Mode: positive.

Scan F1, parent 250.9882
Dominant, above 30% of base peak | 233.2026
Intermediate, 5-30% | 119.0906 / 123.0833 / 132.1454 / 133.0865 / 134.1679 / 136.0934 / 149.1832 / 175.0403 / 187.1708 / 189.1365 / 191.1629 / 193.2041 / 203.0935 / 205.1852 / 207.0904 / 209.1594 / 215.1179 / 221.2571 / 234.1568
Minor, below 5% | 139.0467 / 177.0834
Likely inorganic or metal-containing ion. This scan alone may not settle the call. (p = 0.78). RT 85.8 min.

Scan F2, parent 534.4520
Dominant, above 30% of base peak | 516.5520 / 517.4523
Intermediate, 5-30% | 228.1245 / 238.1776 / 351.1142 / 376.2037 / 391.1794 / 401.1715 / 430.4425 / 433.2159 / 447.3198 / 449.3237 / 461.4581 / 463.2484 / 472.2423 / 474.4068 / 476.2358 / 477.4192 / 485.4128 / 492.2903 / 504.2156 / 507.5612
Ion formula probably C33H60NO4+. This scan alone may not settle the call. RT 85.8 min.

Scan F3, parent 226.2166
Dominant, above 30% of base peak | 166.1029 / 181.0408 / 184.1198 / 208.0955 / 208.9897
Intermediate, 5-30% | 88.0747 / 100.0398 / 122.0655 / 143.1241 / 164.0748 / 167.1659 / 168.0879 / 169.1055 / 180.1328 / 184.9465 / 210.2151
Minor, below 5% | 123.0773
Ion formula probably C14H28NO+. Another ion of the same compound would help confirm this. Much of the strong signal is not assigned to this ion. RT 85.9 min.

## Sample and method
Organism or sample type: Homo sapiens
MS platform: LTQ Orbitrap Velos
Sample: method: lipidomics LC-MS/MS, positive mode, HSS T3, LTQ Orbitrap Velos; time: 0 h; treatment: icMERS-CoV infection; material: primary lung fibroblasts
Study: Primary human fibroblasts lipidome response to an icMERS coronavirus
